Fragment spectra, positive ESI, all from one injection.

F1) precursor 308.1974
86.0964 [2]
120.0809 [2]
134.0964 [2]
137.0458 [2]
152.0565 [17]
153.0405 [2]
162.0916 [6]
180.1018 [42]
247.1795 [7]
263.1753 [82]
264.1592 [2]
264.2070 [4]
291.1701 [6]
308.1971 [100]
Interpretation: Best ion formula, uncertain: C16H26N3O3+. Confidence 0.88. Retention 2.9 min.
Peak formulas, by exact mass: m/z 162.0916 C10H12NO+; m/z 180.1018 C10H14NO2+; m/z 247.1795 C15H23N2O+; m/z 263.1753 C15H23N2O2+; m/z 264.2070 C15H26N3O+; m/z 291.1701 C16H23N2O3+; m/z 308.1971 precursor

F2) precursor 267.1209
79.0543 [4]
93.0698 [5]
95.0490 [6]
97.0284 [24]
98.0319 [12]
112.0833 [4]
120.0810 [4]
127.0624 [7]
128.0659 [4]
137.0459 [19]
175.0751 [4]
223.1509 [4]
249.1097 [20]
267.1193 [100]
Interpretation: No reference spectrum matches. Candidate ion formulas, none certain: C10H15N6O3+ (59% of fragment height). Precursor loses H2O to 249.1097. By mass alone: 137.0459 C5H5N4O+, 120.0810 C8H10N+, 97.0284 C5H5O2+, 95.0490 C6H7O+, 93.0698 C7H9+, 79.0543 C6H7+. Commonly read as 120.0810 (phenylalanine immonium), though other structures fit. Retention 2.9 min.

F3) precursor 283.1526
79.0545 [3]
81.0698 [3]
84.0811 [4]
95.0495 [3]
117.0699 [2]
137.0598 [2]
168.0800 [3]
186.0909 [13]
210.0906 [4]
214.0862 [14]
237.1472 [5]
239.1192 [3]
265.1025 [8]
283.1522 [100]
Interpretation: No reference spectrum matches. No formula scored well. Precursor loses CH2O2 to 237.1472. By mass alone: 137.0598 C8H9O2+, 117.0699 C9H9+, 95.0495 C6H7O+, 84.0811 C5H10N+, 81.0698 C6H9+, 79.0545 C6H7+. Commonly read as 84.0811 (lysine or pipecolate immonium), though other structures fit. Retention 3.0 min.

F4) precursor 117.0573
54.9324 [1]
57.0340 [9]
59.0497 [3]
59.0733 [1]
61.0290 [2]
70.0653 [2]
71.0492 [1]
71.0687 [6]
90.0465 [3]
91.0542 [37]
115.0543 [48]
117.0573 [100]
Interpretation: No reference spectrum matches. No formula scored well. Retention 3.0 min.

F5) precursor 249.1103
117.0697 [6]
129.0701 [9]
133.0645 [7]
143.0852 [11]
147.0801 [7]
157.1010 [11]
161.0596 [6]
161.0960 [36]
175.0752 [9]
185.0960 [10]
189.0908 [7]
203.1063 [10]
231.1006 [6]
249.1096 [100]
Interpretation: C12H18NaO4+; most likely C12H18O4 as [M+Na]+. No structure assigned. This scan alone may not settle the call. Confidence 0.73. Retention 3.1 min.
Peak formulas, by exact mass: m/z 117.0697 C9H9+; m/z 129.0701 C10H9+; m/z 133.0645 C9H9O+; m/z 143.0852 C11H11+; m/z 147.0801 C10H11O+; m/z 157.1010 C12H13+; m/z 161.0596 C10H9O2+; m/z 161.0960 C11H13O+; m/z 175.0752 C11H11O2+; m/z 189.0908 C12H13O2+; m/z 249.1096 precursor

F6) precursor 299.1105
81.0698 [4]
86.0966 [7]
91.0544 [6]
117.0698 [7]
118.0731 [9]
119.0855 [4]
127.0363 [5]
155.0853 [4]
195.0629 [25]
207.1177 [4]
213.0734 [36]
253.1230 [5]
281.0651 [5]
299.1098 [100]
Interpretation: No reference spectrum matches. No formula scored well. By mass alone: 155.0853 C12H11+, 119.0855 C9H11+, 117.0698 C9H9+, 91.0544 C7H7+, 86.0966 C5H12N+, 81.0698 C6H9+. Commonly read as 91.0544 (benzyl or tropylium), 86.0966 (leucine or isoleucine immonium), though other structures fit. Retention 3.1 min.

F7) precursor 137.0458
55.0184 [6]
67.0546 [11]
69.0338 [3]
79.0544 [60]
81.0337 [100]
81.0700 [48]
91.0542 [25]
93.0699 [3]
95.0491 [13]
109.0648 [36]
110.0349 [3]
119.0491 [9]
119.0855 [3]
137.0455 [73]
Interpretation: Composition C5H5N4O+; not identified further. Retention 3.2 min.

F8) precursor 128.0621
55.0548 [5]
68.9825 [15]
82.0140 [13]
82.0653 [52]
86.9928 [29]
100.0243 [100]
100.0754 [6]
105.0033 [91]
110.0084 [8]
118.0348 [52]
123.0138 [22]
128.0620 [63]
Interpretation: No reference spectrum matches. No formula scored well. Retention 3.2 min.

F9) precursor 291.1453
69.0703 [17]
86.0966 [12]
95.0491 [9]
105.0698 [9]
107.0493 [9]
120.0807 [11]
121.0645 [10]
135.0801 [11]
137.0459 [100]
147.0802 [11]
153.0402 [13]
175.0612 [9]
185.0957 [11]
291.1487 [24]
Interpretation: Best ion formula, uncertain: C14H19N4O3+. Confidence 0.55. Retention 3.2 min.
Peak formulas, by exact mass: m/z 69.0703 C5H9+; m/z 86.0966 C5H12N+; m/z 95.0491 C6H7O+; m/z 105.0698 C8H9+; m/z 107.0493 C7H7O+; m/z 120.0807 C8H10N+; m/z 121.0645 C8H9O+; m/z 135.0801 C9H11O+; m/z 137.0459 C5H5N4O+; m/z 147.0802 C10H11O+; m/z 153.0402 C5H5N4O2+; m/z 175.0612 C8H7N4O+

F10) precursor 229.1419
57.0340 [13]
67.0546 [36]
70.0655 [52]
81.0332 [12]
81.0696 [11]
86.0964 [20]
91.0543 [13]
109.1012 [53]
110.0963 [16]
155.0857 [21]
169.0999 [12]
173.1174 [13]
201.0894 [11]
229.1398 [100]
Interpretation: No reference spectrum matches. No formula scored well. By mass alone: 173.1174 C9H17O3+, 110.0963 C7H12N+, 109.1012 C8H13+, 86.0964 C5H12N+, 81.0696 C6H9+, 81.0332 C5H5O+, 70.0655 C4H8N+, 67.0546 C5H7+. Commonly read as 86.0964 (leucine or isoleucine immonium), 70.0655 (proline immonium), though other structures fit. Retention 3.3 min.

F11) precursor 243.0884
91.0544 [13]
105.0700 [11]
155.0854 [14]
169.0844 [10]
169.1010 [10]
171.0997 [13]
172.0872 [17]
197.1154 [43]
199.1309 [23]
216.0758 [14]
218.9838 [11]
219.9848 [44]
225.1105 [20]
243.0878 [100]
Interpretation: Best ion formula, uncertain: C12H11N4O2+. This scan alone may not settle the call. Retention 3.3 min.

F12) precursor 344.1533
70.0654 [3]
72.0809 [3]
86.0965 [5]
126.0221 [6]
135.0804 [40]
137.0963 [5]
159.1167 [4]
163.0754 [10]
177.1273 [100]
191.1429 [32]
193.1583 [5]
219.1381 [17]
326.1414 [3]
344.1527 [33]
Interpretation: Best ion formula, uncertain: C16H26NO5S+. Confidence 0.79. Retention 3.3 min.
Peak formulas, by exact mass: m/z 86.0965 C5H12N+; m/z 126.0221 C2H8NO3S+; m/z 135.0804 C9H11O+; m/z 137.0963 C9H13O+; m/z 159.1167 C12H15+; m/z 163.0754 C10H11O2+; m/z 177.1273 C12H17O+; m/z 191.1429 C13H19O+; m/z 193.1583 C13H21O+; m/z 219.1381 C14H19O2+; m/z 344.1527 precursor

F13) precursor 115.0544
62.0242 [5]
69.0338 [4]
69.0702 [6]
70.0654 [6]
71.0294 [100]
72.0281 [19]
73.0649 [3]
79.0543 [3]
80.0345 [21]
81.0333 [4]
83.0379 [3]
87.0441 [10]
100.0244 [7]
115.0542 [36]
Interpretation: Likely inorganic or metal-containing ion. This scan alone may not settle the call. Confidence 0.78. Retention 3.3 min.

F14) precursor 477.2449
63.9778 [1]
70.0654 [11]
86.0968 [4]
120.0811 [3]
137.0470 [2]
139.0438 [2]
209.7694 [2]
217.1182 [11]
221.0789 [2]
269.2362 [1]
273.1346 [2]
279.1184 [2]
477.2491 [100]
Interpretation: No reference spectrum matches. No formula scored well. By mass alone: 120.0811 C8H10N+, 86.0968 C5H12N+, 70.0654 C4H8N+. Commonly read as 120.0811 (phenylalanine immonium), 86.0968 (leucine or isoleucine immonium), 70.0654 (proline immonium), though other structures fit. Retention 3.4 min.

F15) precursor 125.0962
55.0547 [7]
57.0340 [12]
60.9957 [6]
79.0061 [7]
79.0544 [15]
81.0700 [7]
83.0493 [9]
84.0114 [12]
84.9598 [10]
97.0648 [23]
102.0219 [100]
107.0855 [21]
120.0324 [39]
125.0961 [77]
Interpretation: Composition C8H13O+; not identified further. Retention 3.4 min.

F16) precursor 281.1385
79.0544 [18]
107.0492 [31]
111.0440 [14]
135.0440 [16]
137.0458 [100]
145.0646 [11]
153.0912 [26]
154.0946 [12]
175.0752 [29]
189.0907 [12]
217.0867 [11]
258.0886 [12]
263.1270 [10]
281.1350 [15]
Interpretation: C15H21O5+; most likely C15H20O5 as [M+H]+. No structure assigned. Confidence 0.82. Retention 3.4 min.
Peak formulas, by exact mass: m/z 79.0544 C6H7+; m/z 107.0492 C7H7O+; m/z 111.0440 C6H7O2+; m/z 135.0440 C8H7O2+; m/z 145.0646 C10H9O+; m/z 153.0912 C9H13O2+; m/z 175.0752 C11H11O2+; m/z 189.0907 C12H13O2+; m/z 217.0867 C13H13O3+; m/z 263.1270 C15H19O4+; m/z 281.1350 precursor

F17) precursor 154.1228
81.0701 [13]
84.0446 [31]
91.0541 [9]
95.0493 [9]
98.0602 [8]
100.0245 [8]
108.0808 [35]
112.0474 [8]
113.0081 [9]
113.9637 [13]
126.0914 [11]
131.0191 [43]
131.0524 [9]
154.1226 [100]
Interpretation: Best ion formula, uncertain: C9H16NO+. Retention 3.5 min.

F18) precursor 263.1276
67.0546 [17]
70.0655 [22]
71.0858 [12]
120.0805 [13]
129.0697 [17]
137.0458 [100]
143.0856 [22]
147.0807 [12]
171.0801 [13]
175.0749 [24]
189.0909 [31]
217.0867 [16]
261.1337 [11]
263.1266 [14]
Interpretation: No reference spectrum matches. No formula scored well. Precursor loses C2H6O to 217.0867. By mass alone: 143.0856 C11H11+, 129.0697 C10H9+, 120.0805 C8H10N+, 71.0858 C5H11+, 70.0655 C4H8N+, 67.0546 C5H7+. Commonly read as 70.0655 (proline immonium), though other structures fit. Retention 3.5 min.

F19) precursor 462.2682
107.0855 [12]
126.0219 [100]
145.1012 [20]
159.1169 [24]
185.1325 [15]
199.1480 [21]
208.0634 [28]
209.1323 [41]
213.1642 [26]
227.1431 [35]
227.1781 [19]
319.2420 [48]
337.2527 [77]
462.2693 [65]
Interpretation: Best ion formula, uncertain: C26H40NO4S+. Confidence 0.64. Retention 3.5 min.
Peak formulas, by exact mass: m/z 107.0855 C8H11+; m/z 126.0219 C2H8NO3S+; m/z 145.1012 C11H13+; m/z 159.1169 C12H15+; m/z 185.1325 C14H17+; m/z 199.1480 C15H19+; m/z 208.0634 C7H14NO4S+; m/z 209.1323 C16H17+; m/z 213.1642 C16H21+; m/z 227.1431 C16H19O+; m/z 319.2420 C24H31+; m/z 337.2527 C24H33O+; m/z 462.2693 precursor

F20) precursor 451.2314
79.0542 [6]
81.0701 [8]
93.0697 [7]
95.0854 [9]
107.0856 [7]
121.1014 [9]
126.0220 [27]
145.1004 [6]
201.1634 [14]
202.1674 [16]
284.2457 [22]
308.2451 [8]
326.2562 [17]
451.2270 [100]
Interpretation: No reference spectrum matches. No formula scored well. By mass alone: 121.1014 C9H13+, 107.0856 C8H11+, 95.0854 C7H11+, 93.0697 C7H9+, 81.0701 C6H9+, 79.0542 C6H7+. Retention 3.6 min.

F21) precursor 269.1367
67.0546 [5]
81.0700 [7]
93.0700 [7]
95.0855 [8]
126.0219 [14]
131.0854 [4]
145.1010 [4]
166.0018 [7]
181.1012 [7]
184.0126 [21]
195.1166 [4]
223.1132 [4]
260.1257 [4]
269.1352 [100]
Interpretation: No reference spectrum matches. No formula scored well. By mass alone: 145.1010 C11H13+, 95.0855 C7H11+, 93.0700 C7H9+, 81.0700 C6H9+, 67.0546 C5H7+. Retention 3.6 min.

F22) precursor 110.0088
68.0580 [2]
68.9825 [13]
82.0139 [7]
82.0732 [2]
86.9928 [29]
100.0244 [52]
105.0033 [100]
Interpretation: Reads as magnesium adduct ion (MgC3H4NO2+). Confidence 0.97. Retention 3.6 min.

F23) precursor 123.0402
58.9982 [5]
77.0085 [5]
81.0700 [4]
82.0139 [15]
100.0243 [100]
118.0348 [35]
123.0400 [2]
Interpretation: Reads as magnesium adduct ion (MgC4H7N2O+). Confidence 0.92. Retention 3.6 min.

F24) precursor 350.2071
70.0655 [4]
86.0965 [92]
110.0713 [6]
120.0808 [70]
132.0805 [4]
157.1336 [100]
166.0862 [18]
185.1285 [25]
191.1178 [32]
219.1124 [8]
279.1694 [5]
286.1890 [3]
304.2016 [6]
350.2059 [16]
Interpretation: Tentatively Ala-Phe-Ile, CCC(C)C(NC(=O)C(Cc1ccccc1)NC(=O)C(C)N)C(=O)O or a related isomer (C18H27N3O4, [M+H]+). Confidence 0.51. Retention 3.7 min.
Candidates for C18H27N3O4 [M+H]+, with the chance of each: Ala-Phe-Leu, CC(C)CC(NC(=O)C(Cc1ccccc1)NC(=O)C(C)N)C(=O)O, p=0.16; Ala-Phe-Ile, CCC(C)C(NC(=O)C(Cc1ccccc1)NC(=O)C(C)N)C(=O)O, p=0.12; something else, p=0.72
Peak formulas, by exact mass: m/z 86.0965 C5H12N+; m/z 110.0713 C5H8N3+; m/z 120.0808 C8H10N+; m/z 157.1336 C8H17N2O+; m/z 166.0862 C9H12NO2+; m/z 185.1285 C9H17N2O2+; m/z 191.1178 C11H15N2O+; m/z 219.1124 C12H15N2O2+; m/z 279.1694 C15H23N2O3+; m/z 304.2016 C17H26N3O2+; m/z 350.2059 precursor

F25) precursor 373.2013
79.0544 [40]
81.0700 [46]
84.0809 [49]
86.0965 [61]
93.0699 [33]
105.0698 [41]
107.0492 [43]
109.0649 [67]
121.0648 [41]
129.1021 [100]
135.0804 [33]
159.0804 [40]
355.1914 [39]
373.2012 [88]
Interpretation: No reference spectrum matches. Candidate ion formulas, none certain: C23H25N4O+ (100% of fragment height). Precursor loses H2O to 355.1914. By mass alone: 135.0804 C9H11O+, 129.1021 C6H13N2O+, 121.0648 C8H9O+, 109.0649 C7H9O+, 107.0492 C7H7O+, 105.0698 C8H9+, 93.0699 C7H9+, 86.0965 C5H12N+, 84.0809 C5H10N+, 81.0700 C6H9+, 79.0544 C6H7+. Commonly read as 86.0965 (leucine or isoleucine immonium), 84.0809 (lysine or pipecolate immonium), though other structures fit. Retention 3.8 min.

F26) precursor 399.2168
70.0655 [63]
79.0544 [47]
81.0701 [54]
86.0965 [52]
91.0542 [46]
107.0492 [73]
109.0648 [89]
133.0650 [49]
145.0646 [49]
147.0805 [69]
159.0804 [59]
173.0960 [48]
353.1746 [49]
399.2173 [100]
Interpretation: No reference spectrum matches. No formula scored well. Precursor loses C2H6O to 353.1746. By mass alone: 109.0648 C7H9O+, 107.0492 C7H7O+, 91.0542 C7H7+, 86.0965 C5H12N+, 81.0701 C6H9+, 79.0544 C6H7+, 70.0655 C4H8N+. Commonly read as 91.0542 (benzyl or tropylium), 86.0965 (leucine or isoleucine immonium), 70.0655 (proline immonium), though other structures fit. Retention 3.8 min.

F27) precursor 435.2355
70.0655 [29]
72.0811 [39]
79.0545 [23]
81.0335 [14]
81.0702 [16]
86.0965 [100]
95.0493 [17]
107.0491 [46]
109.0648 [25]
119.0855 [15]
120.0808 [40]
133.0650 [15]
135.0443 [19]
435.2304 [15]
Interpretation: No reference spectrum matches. No formula scored well. By mass alone: 120.0808 C8H10N+, 119.0855 C9H11+, 109.0648 C7H9O+, 107.0491 C7H7O+, 95.0493 C6H7O+, 86.0965 C5H12N+, 81.0702 C6H9+, 81.0335 C5H5O+, 79.0545 C6H7+, 72.0811 C4H10N+, 70.0655 C4H8N+. Commonly read as 120.0808 (phenylalanine immonium), 86.0965 (leucine or isoleucine immonium), 70.0655 (proline immonium), though other structures fit. Retention 3.8 min.

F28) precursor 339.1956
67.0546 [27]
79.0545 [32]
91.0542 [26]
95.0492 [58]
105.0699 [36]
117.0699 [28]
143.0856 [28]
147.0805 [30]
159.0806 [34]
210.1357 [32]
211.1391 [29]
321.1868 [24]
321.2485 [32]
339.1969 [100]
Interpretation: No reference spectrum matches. No formula scored well. By mass alone: 143.0856 C11H11+, 117.0699 C9H9+, 105.0699 C8H9+, 95.0492 C6H7O+, 91.0542 C7H7+, 79.0545 C6H7+, 67.0546 C5H7+. Commonly read as 91.0542 (benzyl or tropylium), though other structures fit. Retention 3.8 min.

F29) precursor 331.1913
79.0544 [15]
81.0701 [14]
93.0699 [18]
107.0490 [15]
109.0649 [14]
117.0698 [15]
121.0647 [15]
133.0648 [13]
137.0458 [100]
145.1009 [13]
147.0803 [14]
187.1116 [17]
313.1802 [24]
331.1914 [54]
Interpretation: Composition C20H27O4+; not identified further. Confidence 0.94. Retention 3.9 min.
Peak formulas, by exact mass: m/z 79.0544 C6H7+; m/z 81.0701 C6H9+; m/z 93.0699 C7H9+; m/z 107.0490 C7H7O+; m/z 109.0649 C7H9O+; m/z 117.0698 C9H9+; m/z 121.0647 C8H9O+; m/z 133.0648 C9H9O+; m/z 145.1009 C11H13+; m/z 147.0803 C10H11O+; m/z 187.1116 C13H15O+; m/z 313.1802 C20H25O3+; m/z 331.1914 precursor

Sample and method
Source given for the study: environmental samples
Instrument: Q Exactive
Study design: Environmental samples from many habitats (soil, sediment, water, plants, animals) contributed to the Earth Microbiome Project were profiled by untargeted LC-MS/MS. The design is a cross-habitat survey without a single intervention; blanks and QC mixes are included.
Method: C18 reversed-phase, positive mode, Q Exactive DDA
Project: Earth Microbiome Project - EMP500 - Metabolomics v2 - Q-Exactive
